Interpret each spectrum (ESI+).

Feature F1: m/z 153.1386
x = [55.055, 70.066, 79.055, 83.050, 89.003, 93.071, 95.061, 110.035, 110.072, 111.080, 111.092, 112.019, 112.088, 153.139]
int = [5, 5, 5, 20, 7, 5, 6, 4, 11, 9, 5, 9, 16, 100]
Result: Ion formula C9H17N2+; adduct and structure open. Another ion of the same compound would help confirm this. RT = 272 s

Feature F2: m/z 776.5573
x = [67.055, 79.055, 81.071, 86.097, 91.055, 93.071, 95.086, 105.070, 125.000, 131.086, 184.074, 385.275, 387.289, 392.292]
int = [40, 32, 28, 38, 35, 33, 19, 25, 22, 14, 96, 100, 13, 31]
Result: Tentative composition C45H79NO7P+. Likely class: Glycerophospholipids. Estimated probability 0.85. RT = 275 s.
Peak formulas, by exact mass: m/z 184.074 C5H15NO4P+; m/z 131.086 C10H11+; m/z 125.000 C2H6O4P+; m/z 105.070 C8H9+; m/z 95.086 C7H11+; m/z 93.071 C7H9+; m/z 91.055 C7H7+; m/z 86.097 C5H12N+; m/z 81.071 C6H9+; m/z 79.055 C6H7+; m/z 67.055 C5H7+

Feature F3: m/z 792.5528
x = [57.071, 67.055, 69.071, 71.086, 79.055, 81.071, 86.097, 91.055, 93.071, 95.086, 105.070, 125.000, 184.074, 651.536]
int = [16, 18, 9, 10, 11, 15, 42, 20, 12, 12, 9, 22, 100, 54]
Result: Tentative composition C45H79NO8P+. Estimated probability 0.85. RT = 275 s.
Peak formulas, by exact mass: m/z 184.074 C5H15NO4P+; m/z 125.000 C2H6O4P+; m/z 105.070 C8H9+; m/z 95.086 C7H11+; m/z 93.071 C7H9+; m/z 91.055 C7H7+; m/z 86.097 C5H12N+; m/z 81.071 C6H9+; m/z 79.055 C6H7+; m/z 71.086 C5H11+; m/z 69.071 C5H9+; m/z 67.055 C5H7+; m/z 57.071 C4H9+

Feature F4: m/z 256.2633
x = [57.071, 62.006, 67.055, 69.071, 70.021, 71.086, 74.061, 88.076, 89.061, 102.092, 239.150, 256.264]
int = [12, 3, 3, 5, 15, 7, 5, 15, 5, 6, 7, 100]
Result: [M+H]+ of C16H33NO; a weak lead is Palmitamide, CCCCCCCCCCCCCCCC(N)=O or something close to it. Estimated probability 0.55. RT = 278 s.
Structure candidates for C16H33NO [M+H]+, most likely first: Palmitamide, CCCCCCCCCCCCCCCC(N)=O: 0.55; other: 0.45
Peak formulas, by exact mass: m/z 256.264 C16H34NO+ (precursor); m/z 102.092 C5H12NO+; m/z 88.076 C4H10NO+; m/z 74.061 C3H8NO+; m/z 71.086 C5H11+; m/z 69.071 C5H9+; m/z 67.055 C5H7+; m/z 57.071 C4H9+

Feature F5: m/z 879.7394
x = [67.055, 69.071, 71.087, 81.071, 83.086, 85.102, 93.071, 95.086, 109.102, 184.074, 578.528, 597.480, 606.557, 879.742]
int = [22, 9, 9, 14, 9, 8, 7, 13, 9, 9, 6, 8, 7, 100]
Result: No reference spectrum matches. No confident formula. Low-mass fragments fit 109.102 C8H13+, 95.086 C7H11+, 93.071 C7H9+, 85.102 C6H13+, 83.086 C6H11+, 81.071 C6H9+, 71.087 C5H11+, 69.071 C5H9+, 67.055 C5H7+. RT = 279 s

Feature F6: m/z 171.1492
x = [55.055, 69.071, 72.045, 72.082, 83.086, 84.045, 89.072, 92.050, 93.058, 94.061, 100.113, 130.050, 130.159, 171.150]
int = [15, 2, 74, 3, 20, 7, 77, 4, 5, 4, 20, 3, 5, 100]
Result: C9H19N2O+; most likely C9H18N2O as [M+H]+. No structure assigned. Estimated probability 0.87. RT = 283 s.
Structure candidates for C9H18N2O [M+H]+, most likely first: 3-Cyclohexyl-1,1-dimethylurea, CN(C)C(=O)NC1CCCCC1: 0.27; other: 0.73
Peak formulas, by exact mass: m/z 171.150 C9H19N2O+ (precursor); m/z 100.113 C6H14N+ (C3H5NO lost); m/z 92.050 C6H6N+ (C3H13NO lost); m/z 89.072 C3H9N2O+ (C6H10 lost); m/z 84.045 C4H6NO+ (C5H13N lost); m/z 83.086 C6H11+ (C3H8N2O lost); m/z 72.045 C3H6NO+ (C6H13N lost); m/z 55.055 C4H7+

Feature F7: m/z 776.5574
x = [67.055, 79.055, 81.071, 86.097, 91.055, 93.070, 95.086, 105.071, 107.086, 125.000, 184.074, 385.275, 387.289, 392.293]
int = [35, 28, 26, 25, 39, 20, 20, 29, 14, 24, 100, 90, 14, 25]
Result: Tentative composition C45H79NO7P+. Likely class: Glycerophospholipids. Estimated probability 0.85. RT = 287 s.
Peak formulas, by exact mass: m/z 392.293 C24H40O4+•; m/z 184.074 C5H15NO4P+; m/z 125.000 C2H6O4P+; m/z 107.086 C8H11+; m/z 105.071 C8H9+; m/z 95.086 C7H11+; m/z 93.070 C7H9+; m/z 91.055 C7H7+; m/z 86.097 C5H12N+; m/z 81.071 C6H9+; m/z 79.055 C6H7+; m/z 67.055 C5H7+

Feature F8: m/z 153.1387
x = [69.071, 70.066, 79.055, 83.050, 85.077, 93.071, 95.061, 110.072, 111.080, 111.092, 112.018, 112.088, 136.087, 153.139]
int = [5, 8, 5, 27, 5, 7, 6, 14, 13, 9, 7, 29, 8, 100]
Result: Tentative composition C9H17N2+. This scan alone may not settle the call. RT = 287 s

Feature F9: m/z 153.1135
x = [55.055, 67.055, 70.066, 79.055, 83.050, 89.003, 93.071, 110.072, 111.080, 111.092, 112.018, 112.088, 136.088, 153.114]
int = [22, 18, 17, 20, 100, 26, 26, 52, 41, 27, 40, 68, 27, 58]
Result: Ion formula C7H13N4+; adduct and structure open. Estimated probability 0.94. RT = 291 s.
Peak formulas, by exact mass: m/z 153.114 C7H13N4+ (precursor); m/z 136.088 C7H10N3+ (NH3 lost); m/z 112.088 C5H10N3+ (C2H3N lost); m/z 111.092 C6H11N2+ (CH2N2 lost); m/z 110.072 C5H8N3+ (C2H5N lost); m/z 70.066 C4H8N+ (C3H5N3 lost); m/z 67.055 C5H7+ (C2H6N4 lost); m/z 55.055 C4H7+ (C3H6N4 lost)

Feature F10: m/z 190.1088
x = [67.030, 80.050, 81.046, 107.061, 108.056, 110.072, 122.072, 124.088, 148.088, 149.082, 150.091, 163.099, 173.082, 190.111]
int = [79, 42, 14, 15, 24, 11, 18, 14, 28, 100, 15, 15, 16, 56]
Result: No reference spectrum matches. No confident formula. Mass differences fit NH3 to 173.082, HCN to 163.099. Low-mass fragments fit 163.099 C8H11N4+, 148.088 C8H10N3+, 124.088 C6H10N3+, 122.072 C6H8N3+, 110.072 C5H8N3+, 108.056 C5H6N3+, 107.061 C6H7N2+, 81.046 C4H5N2+, 67.030 C3H3N2+. RT = 293 s

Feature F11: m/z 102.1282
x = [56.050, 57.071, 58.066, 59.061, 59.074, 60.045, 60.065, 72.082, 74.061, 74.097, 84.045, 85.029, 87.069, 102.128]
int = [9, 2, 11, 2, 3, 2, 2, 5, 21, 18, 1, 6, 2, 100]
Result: Ion formula C6H16N+; adduct and structure open. RT = 305 s

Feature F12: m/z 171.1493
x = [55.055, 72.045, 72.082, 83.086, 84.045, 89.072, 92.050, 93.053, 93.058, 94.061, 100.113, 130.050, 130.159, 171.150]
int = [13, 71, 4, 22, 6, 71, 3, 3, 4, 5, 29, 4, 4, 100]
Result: C9H19N2O+; most likely C9H18N2O as [M+H]+. No structure assigned. Estimated probability 0.77. RT = 306 s.
Peak formulas, by exact mass: m/z 171.150 C9H19N2O+ (precursor); m/z 100.113 C6H14N+ (C3H5NO lost); m/z 92.050 C6H6N+ (C3H13NO lost); m/z 89.072 C3H9N2O+ (C6H10 lost); m/z 84.045 C4H6NO+ (C5H13N lost); m/z 83.086 C6H11+ (C3H8N2O lost); m/z 72.082 C4H10N+ (C5H9NO lost); m/z 72.045 C3H6NO+ (C6H13N lost); m/z 55.055 C4H7+

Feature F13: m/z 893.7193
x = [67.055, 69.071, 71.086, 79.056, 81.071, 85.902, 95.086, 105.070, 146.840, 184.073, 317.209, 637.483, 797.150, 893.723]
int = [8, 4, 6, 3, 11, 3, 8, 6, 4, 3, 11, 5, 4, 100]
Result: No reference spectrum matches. No confident formula. Low-mass fragments fit 105.070 C8H9+, 95.086 C7H11+, 81.071 C6H9+, 71.086 C5H11+, 69.071 C5H9+, 67.055 C5H7+. RT = 308 s

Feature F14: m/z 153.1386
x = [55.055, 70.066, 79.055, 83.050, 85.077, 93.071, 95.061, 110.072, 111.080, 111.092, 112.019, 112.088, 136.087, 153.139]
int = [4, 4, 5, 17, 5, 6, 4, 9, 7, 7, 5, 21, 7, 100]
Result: Tentative composition C9H17N2+. This scan alone may not settle the call. RT = 311 s

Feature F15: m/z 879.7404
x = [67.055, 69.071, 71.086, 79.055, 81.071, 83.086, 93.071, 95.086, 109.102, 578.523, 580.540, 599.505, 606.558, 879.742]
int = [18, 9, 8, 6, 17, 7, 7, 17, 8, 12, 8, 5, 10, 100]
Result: C55H100NaO6+; most likely C55H100O6 as [M+Na]+. No structure assigned. This scan alone may not settle the call. Estimated probability 0.86. RT = 312 s.
Peak formulas, by exact mass: m/z 879.742 C55H100NaO6+ (precursor); m/z 109.102 C8H13+; m/z 95.086 C7H11+; m/z 93.071 C7H9+; m/z 83.086 C6H11+; m/z 81.071 C6H9+; m/z 79.055 C6H7+; m/z 71.086 C5H11+; m/z 69.071 C5H9+; m/z 67.055 C5H7+

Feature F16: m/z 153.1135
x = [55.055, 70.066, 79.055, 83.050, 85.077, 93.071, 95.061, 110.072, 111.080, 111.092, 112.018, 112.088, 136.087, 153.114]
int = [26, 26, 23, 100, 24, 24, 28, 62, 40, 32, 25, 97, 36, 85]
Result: Ion formula C7H13N4+; adduct and structure open. Estimated probability 0.94. RT = 314 s.
Peak formulas, by exact mass: m/z 153.114 C7H13N4+ (precursor); m/z 136.087 C7H10N3+ (NH3 lost); m/z 112.088 C5H10N3+ (C2H3N lost); m/z 111.092 C6H11N2+ (CH2N2 lost); m/z 110.072 C5H8N3+ (C2H5N lost); m/z 95.061 C5H7N2+ (C2H6N2 lost); m/z 85.077 C4H9N2+ (C3H4N2 lost); m/z 70.066 C4H8N+ (C3H5N3 lost); m/z 55.055 C4H7+ (C3H6N4 lost)

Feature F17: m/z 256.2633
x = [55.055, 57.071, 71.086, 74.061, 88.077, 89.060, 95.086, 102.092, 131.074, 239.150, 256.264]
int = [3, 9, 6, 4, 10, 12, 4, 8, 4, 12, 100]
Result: Ion formula C16H34NO+; adduct and structure open. Estimated probability 1.00. RT = 320 s.
Peak formulas, by exact mass: m/z 256.264 C16H34NO+ (precursor); m/z 102.092 C5H12NO+; m/z 95.086 C7H11+; m/z 88.077 C4H10NO+; m/z 74.061 C3H8NO+; m/z 71.086 C5H11+; m/z 57.071 C4H9+; m/z 55.055 C4H7+

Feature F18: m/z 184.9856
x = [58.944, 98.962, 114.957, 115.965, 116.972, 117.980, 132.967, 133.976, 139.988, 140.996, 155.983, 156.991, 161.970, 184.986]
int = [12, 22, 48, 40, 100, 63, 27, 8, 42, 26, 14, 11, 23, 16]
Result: Reads as inorganic or metal-containing ion. Estimated probability 0.80. RT = 322 s

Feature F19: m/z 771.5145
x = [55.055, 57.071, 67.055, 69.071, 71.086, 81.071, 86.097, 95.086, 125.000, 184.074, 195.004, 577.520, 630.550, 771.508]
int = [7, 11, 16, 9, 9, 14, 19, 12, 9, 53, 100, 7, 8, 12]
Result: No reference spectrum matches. No confident formula. Low-mass fragments fit 95.086 C7H11+, 86.097 C5H12N+, 81.071 C6H9+, 71.086 C5H11+, 69.071 C5H9+, 67.055 C5H7+, 57.071 C4H9+, 55.055 C4H7+. RT = 322 s

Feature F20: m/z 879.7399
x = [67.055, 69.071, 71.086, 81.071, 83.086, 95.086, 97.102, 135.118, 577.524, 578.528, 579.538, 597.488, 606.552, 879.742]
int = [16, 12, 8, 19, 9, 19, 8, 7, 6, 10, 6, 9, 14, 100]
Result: C55H100NaO6+; most likely C55H100O6 as [M+Na]+. No structure assigned. This scan alone may not settle the call. Estimated probability 0.86. RT = 324 s.
Peak formulas, by exact mass: m/z 879.742 C55H100NaO6+ (precursor); m/z 597.488 C37H66NaO4+; m/z 577.524 C37H69O4+; m/z 135.118 C10H15+; m/z 97.102 C7H13+; m/z 95.086 C7H11+; m/z 83.086 C6H11+; m/z 81.071 C6H9+; m/z 71.086 C5H11+; m/z 69.071 C5H9+; m/z 67.055 C5H7+

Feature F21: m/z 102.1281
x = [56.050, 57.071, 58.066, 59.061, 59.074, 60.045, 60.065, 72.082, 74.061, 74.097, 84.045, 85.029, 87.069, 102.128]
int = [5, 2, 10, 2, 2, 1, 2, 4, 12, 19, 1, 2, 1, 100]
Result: Likely Triethylamine, CCN(CC)CC (C6H15N, [M+H]+). Likely class: Organonitrogen compounds. Estimated probability 0.74. RT = 326 s.
Structure candidates for C6H15N [M+H]+, most likely first: Triethylamine, CCN(CC)CC: 0.74; other: 0.26
Peak formulas, by exact mass: m/z 102.128 C6H16N+ (precursor); m/z 74.097 C4H12N+ (C2H4 lost); m/z 72.082 C4H10N+ (C2H6 lost); m/z 58.066 C3H8N+ (C3H8 lost); m/z 57.071 C4H9+ (C2H7N lost)

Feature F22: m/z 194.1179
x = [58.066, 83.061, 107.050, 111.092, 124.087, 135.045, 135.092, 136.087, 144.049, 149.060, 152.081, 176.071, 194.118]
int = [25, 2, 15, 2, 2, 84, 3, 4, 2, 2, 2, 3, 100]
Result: C11H16NO2+; most likely C11H16NO2 as [M]+. No structure assigned. Estimated probability 0.87. RT = 328 s.
Structure candidates for C11H16NO2 [M]+, most likely first: (4-carboxyphenyl)methyl-trimethylazanium, C[N+](C)(C)Cc1ccc(C(=O)O)cc1: 0.57; (3-carboxyphenyl)methyl-trimethylazanium, C[N+](C)(C)Cc1cccc(C(=O)O)c1: 0.06; other: 0.37
Peak formulas, by exact mass: m/z 194.118 C11H16NO2+ (precursor); m/z 135.045 C8H7O2+ (C3H9N lost); m/z 107.050 C7H7O+ (C4H9NO lost); m/z 58.066 C3H8N+

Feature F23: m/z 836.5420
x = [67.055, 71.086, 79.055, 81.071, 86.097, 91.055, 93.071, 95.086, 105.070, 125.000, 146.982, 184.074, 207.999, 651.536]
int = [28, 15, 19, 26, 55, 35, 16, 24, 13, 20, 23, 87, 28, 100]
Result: Ion formula C46H79NO10P+; adduct and structure open. Estimated probability 0.98. RT = 329 s.
Peak formulas, by exact mass: m/z 184.074 C5H15NO4P+; m/z 125.000 C2H6O4P+; m/z 105.070 C8H9+; m/z 95.086 C7H11+; m/z 93.071 C7H9+; m/z 91.055 C7H7+; m/z 86.097 C5H12N+; m/z 81.071 C6H9+; m/z 79.055 C6H7+; m/z 71.086 C5H11+; m/z 67.055 C5H7+

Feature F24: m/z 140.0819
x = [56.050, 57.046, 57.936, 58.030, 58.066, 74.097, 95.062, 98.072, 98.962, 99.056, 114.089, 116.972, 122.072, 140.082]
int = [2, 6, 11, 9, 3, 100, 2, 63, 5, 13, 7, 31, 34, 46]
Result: C6H10N3O+; most likely C6H9N3O as [M+H]+. No structure assigned. RT = 333 s

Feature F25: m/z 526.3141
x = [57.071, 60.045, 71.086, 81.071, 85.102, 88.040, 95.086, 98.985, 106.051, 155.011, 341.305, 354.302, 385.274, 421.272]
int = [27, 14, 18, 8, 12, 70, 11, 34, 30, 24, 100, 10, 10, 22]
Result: Ion formula C24H49NO9P+; adduct and structure open. Likely class: Glycerophospholipids. Estimated probability 1.00. RT = 334 s.
Peak formulas, by exact mass: m/z 385.274 C18H42O6P+; m/z 354.302 C21H40NO3+; m/z 155.011 C3H8O5P+; m/z 106.051 C3H8NO3+; m/z 98.985 H4O4P+; m/z 95.086 C7H11+; m/z 88.040 C3H6NO2+; m/z 85.102 C6H13+; m/z 81.071 C6H9+; m/z 71.086 C5H11+; m/z 60.045 C2H6NO+; m/z 57.071 C4H9+

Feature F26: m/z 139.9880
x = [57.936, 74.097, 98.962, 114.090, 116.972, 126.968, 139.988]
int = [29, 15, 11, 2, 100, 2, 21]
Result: Reads as inorganic or metal-containing ion. This scan alone may not settle the call. Estimated probability 0.78. RT = 339 s

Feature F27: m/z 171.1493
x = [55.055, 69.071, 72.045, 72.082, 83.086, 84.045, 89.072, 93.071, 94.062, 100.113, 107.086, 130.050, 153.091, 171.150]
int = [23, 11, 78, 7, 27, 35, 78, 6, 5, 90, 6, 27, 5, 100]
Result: C9H19N2O+; most likely C9H18N2O as [M+H]+. No structure assigned. Estimated probability 0.82. RT = 340 s.
Peak formulas, by exact mass: m/z 171.150 C9H19N2O+ (precursor); m/z 107.086 C8H11+ (CH8N2O lost); m/z 100.113 C6H14N+ (C3H5NO lost); m/z 93.071 C7H9+ (C2H10N2O lost); m/z 89.072 C3H9N2O+ (C6H10 lost); m/z 84.045 C4H6NO+ (C5H13N lost); m/z 83.086 C6H11+ (C3H8N2O lost); m/z 72.082 C4H10N+ (C5H9NO lost); m/z 72.045 C3H6NO+ (C6H13N lost); m/z 69.071 C5H9+; m/z 55.055 C4H7+

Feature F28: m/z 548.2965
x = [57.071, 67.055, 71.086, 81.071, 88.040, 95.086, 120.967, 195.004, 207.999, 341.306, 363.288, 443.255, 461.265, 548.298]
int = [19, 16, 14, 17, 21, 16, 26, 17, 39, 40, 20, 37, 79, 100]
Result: Ion formula C24H48NNaO9P+; adduct and structure open. Estimated probability 0.98. RT = 345 s.
Peak formulas, by exact mass: m/z 548.298 C24H48NNaO9P+ (precursor); m/z 443.255 C21H41NaO6P+; m/z 363.288 C21H40NaO3+; m/z 341.306 C21H41O3+; m/z 207.999 C3H8NNaO6P+; m/z 195.004 C3H9NaO6P+; m/z 95.086 C7H11+; m/z 88.040 C3H6NO2+; m/z 81.071 C6H9+; m/z 71.086 C5H11+; m/z 67.055 C5H7+; m/z 57.071 C4H9+

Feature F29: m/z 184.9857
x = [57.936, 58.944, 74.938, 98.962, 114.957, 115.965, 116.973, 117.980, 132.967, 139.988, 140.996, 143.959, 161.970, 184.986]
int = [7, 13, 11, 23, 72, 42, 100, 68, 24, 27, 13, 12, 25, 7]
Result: Reads as inorganic or metal-containing ion. Estimated probability 0.80. RT = 347 s

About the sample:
Species: Mus musculus
MS platform: Q Exactive Plus
This injection: extract: methanol-water then dichloromethane-methanol; treatment: influenza A virus infection; method: C8 reverse phase, positive polarity, ddMS2, Q Exactive Plus; material: lung tissue; latitude and longitude as deposited: 35.19 N, 97.44 W; health: influenza
Study: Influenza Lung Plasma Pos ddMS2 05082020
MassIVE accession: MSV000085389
